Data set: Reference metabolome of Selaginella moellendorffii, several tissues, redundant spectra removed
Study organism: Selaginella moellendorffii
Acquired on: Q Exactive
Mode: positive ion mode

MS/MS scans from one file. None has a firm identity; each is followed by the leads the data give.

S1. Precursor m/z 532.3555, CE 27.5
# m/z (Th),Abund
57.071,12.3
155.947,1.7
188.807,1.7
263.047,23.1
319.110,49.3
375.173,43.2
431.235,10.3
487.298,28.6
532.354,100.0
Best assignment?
Losses from the precursor: C2H7N to 487.298. Candidate ion formulas, none certain: C31H51NO4P+ (82% of fragment height). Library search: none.

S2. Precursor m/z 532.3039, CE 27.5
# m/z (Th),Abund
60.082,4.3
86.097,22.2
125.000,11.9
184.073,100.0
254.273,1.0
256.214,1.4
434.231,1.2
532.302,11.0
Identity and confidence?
Tentatively the lipid PC 18:3 (C26H46NO8P, [M+H]+). Estimated probability 0.51.
Annotated peaks: 532.302 C26H47NO8P+ (precursor); 184.073 C5H15NO4P+; 125.000 C2H6O4P+; 86.097 C5H12N+; 60.082 C3H10N+

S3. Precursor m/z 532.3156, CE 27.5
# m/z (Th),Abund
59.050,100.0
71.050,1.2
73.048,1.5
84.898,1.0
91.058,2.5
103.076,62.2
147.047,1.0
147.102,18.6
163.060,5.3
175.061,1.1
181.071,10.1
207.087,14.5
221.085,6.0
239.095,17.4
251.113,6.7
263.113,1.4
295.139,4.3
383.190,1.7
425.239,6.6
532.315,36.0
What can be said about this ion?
Fragments with one fitting formula: 147.102 C7H15O3+, 103.076 C5H11O2+. No formula scored well. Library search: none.

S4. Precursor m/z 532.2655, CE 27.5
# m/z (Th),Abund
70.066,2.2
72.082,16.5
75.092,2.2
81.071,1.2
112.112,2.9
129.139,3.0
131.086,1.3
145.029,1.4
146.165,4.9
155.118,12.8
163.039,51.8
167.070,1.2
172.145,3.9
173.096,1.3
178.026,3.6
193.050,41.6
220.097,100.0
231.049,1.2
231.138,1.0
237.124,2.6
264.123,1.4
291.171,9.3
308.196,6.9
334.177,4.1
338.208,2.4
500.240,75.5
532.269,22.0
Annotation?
Losses from the precursor: CH4O to 500.240. Fragments with one fitting formula: 155.118 C8H15N2O+. Candidate ion formulas, none certain: C27H38N3O8+ (92% of fragment height). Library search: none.

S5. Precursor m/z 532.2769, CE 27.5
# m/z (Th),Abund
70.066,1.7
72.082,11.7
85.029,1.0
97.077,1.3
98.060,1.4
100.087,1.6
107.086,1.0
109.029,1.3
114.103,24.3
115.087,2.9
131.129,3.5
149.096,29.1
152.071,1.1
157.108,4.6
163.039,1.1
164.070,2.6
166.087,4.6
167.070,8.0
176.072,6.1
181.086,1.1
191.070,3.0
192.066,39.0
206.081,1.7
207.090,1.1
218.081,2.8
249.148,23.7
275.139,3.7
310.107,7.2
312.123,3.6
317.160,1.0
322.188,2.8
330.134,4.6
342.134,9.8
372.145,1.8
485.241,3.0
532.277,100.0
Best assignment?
Fragments with one fitting formula: 166.087 C9H12NO2+, 157.108 C6H13N4O+, 149.096 C10H13O+, 131.129 C5H15N4+, 115.087 C5H11N2O+, 114.103 C5H12N3+. Candidate ion formulas, none certain: C26H38N5O7+ (90% of fragment height). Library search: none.

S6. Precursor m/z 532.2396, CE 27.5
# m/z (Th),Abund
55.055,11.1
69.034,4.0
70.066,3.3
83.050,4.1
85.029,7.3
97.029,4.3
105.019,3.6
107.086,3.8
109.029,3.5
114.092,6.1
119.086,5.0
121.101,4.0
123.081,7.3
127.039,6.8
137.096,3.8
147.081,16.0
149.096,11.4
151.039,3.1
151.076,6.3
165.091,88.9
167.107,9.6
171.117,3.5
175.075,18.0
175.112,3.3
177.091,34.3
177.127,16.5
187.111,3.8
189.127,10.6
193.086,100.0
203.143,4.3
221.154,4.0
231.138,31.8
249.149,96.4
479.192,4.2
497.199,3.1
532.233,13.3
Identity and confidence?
Best ion formula, uncertain: C24H38NO12+. Estimated probability 0.55.
Annotated peaks: 479.192 C24H31O10+ (2 H2O + NH3 lost); 249.149 C15H21O3+; 231.138 C15H19O2+; 221.154 C14H21O2+; 203.143 C14H19O+; 193.086 C11H13O3+; 189.127 C13H17O+; 177.127 C12H17O+; 177.091 C11H13O2+; 175.075 C11H11O2+; 167.107 C10H15O2+; 165.091 C10H13O2+; 151.076 C9H11O2+; 149.096 C10H13O+; 147.081 C10H11O+; 127.039 C6H7O3+; 123.081 C8H11O+; 121.101 C9H13+; 119.086 C9H11+; 97.029 C5H5O2+; 85.029 C4H5O2+; 83.050 C5H7O+; 69.034 C4H5O+; 55.055 C4H7+

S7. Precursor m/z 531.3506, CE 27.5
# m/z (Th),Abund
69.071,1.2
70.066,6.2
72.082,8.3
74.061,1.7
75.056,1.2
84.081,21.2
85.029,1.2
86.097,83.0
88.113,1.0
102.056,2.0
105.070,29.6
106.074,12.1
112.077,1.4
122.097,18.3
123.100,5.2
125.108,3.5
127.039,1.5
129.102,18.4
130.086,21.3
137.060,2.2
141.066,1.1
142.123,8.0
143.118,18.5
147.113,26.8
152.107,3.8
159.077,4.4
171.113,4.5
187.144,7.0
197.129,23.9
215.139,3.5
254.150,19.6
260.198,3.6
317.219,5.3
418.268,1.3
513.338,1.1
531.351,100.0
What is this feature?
Best ion formula, uncertain: C24H47N6O7+. Estimated probability 0.58.
Annotated peaks: 531.351 C24H47N6O7+ (precursor); 317.219 C14H29N4O4+; 260.198 C12H26N3O3+; 254.150 C12H20N3O3+; 215.139 C10H19N2O3+; 197.129 C10H17N2O2+; 171.113 C8H15N2O2+; 159.077 C6H11N2O3+; 152.107 C9H14NO+; 147.113 C6H15N2O2+; 143.118 C7H15N2O+; 142.123 C8H16NO+; 130.086 C6H12NO2+; 129.102 C6H13N2O+; 125.108 C7H13N2+; 122.097 C8H12N+; 105.070 C8H9+; 86.097 C5H12N+; 84.081 C5H10N+; 72.082 C4H10N+; 70.066 C4H8N+

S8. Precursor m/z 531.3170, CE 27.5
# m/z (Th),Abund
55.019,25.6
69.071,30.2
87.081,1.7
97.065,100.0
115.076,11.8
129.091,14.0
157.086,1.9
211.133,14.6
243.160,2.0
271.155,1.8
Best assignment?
Fragments with one fitting formula: 129.091 C7H13O2+, 115.076 C6H11O2+, 97.065 C6H9O+. No formula scored well. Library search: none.

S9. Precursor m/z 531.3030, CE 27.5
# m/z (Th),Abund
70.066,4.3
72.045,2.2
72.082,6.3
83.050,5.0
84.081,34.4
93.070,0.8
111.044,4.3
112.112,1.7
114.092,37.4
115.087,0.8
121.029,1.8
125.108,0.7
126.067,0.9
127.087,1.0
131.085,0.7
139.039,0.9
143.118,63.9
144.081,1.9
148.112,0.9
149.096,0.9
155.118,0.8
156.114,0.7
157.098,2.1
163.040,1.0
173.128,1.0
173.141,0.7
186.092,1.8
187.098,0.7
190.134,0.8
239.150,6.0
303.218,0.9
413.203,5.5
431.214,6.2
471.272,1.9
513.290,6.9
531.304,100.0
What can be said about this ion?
Best ion formula, uncertain: C24H43N4O9+. Estimated probability 0.65.
Annotated peaks: 531.304 C24H43N4O9+ (precursor); 431.214 C18H31N4O8+; 413.203 C18H29N4O7+; 239.150 C11H19N4O2+; 143.118 C7H15N2O+; 114.092 C6H12NO+; 111.044 C6H7O2+; 84.081 C5H10N+; 83.050 C5H7O+; 72.082 C4H10N+; 70.066 C4H8N+

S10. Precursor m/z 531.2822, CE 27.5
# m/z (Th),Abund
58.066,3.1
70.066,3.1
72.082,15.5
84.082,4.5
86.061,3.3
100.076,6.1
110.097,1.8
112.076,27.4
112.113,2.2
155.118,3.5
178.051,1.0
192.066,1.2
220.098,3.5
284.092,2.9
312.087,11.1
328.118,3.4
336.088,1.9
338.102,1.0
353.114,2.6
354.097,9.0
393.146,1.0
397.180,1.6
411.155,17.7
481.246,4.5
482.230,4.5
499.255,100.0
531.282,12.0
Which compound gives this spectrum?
Losses from the precursor: CH4O to 499.255. Fragments with one fitting formula: 112.076 C6H10NO+, 100.076 C5H10NO+. No formula scored well. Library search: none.

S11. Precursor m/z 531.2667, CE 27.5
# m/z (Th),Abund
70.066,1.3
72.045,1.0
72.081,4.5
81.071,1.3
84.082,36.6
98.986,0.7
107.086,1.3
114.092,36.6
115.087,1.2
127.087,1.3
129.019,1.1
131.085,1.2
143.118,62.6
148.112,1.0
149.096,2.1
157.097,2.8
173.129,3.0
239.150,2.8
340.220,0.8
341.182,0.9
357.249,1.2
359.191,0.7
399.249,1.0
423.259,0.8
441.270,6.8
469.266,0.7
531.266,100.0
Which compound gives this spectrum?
Fragments with one fitting formula: 143.118 C7H15N2O+, 114.092 C6H12NO+, 84.082 C5H10N+, 72.081 C4H10N+. Possible markers: 84.082 (lysine or pipecolate immonium). Candidate ion formulas, none certain: C23H39N4O10+ (95% of fragment height). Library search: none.

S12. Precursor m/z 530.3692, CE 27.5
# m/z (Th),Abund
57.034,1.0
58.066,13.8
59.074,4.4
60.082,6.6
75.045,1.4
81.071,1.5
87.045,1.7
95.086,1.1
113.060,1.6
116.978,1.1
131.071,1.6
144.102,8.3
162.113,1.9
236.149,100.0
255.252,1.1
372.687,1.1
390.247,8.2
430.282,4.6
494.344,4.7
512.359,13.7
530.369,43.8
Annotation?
Tentatively the lipid LDGTS 18:2;O2 (C28H51NO8, [M+H]+). Estimated probability 0.61.
Annotated peaks: 530.369 C28H52NO8+ (precursor); 512.359 C28H50NO7+ (H2O lost); 430.282 C22H40NO7+; 236.149 C10H22NO5+; 144.102 C7H14NO2+; 60.082 C3H10N+; 58.066 C3H8N+

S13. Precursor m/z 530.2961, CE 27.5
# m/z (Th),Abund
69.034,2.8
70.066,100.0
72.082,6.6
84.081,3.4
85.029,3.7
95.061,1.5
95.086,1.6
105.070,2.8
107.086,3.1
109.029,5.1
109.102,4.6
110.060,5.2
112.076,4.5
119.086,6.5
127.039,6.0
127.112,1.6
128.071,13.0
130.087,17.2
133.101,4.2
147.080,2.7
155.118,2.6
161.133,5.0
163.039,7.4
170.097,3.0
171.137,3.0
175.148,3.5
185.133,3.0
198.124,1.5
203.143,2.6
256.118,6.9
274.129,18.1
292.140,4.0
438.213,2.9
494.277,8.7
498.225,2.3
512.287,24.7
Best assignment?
Best ion formula, uncertain: C26H44NO10+. Estimated probability 0.86.
Annotated peaks: 512.287 C26H42NO9+ (H2O lost); 494.277 C26H40NO8+ (2 H2O lost); 292.140 C12H22NO7+; 274.129 C12H20NO6+; 256.118 C12H18NO5+; 163.039 C9H7O3+; 161.133 C12H17+; 133.101 C10H13+; 130.087 C6H12NO2+; 128.071 C6H10NO2+; 127.039 C6H7O3+; 119.086 C9H11+; 112.076 C6H10NO+; 110.060 C6H8NO+; 109.102 C8H13+; 109.029 C6H5O2+; 72.082 C4H10N+; 70.066 C4H8N+

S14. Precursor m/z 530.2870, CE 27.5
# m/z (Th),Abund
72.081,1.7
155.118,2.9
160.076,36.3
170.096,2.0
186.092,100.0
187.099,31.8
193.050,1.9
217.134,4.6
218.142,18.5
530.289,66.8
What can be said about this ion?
Candidate ion formulas, none certain: C28H40N3O7+ (96% of fragment height). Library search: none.

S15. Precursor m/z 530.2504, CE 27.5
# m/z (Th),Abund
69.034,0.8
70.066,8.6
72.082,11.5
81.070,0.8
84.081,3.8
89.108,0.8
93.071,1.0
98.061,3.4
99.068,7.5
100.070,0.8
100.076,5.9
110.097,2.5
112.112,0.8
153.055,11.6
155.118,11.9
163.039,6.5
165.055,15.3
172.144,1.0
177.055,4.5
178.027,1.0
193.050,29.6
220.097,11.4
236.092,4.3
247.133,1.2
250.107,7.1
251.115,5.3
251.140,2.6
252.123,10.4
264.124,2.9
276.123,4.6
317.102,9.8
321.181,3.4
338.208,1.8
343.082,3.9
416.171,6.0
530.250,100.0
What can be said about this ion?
Ion C27H36N3O8+, likely [M+H]+ of C27H35N3O8; structure open. Likely class: Cinnamic acids and derivatives. Estimated probability 0.71.
Ranked candidates for C27H35N3O8 [M+H]+: 0.20 COc1cc(C=CC(=O)NCCCCN(CCCN)C(=O)C=Cc2cc(O)c(O)c(OC)c2)cc(O)c1O; 0.80 other
Annotated peaks: 530.250 C27H36N3O8+ (precursor); 416.171 C22H26NO7+; 343.082 C18H15O7+; 338.208 C17H28N3O4+; 321.181 C17H25N2O4+; 317.102 C17H17O6+; 276.123 C15H18NO4+; 264.124 C14H18NO4+; 252.123 C13H18NO4+; 251.140 C13H19N2O3+; 251.115 C13H17NO4+•; 250.107 C13H16NO4+; 247.133 C15H19O3+; 236.092 C12H14NO4+; 220.097 C12H14NO3+; 193.050 C10H9O4+; 177.055 C10H9O3+; 165.055 C9H9O3+; 163.039 C9H7O3+; 155.118 C8H15N2O+; 153.055 C8H9O3+; 110.097 C7H12N+; 100.076 C5H10NO+; 98.061 C5H8NO+; 84.081 C5H10N+; 72.082 C4H10N+; 70.066 C4H8N+
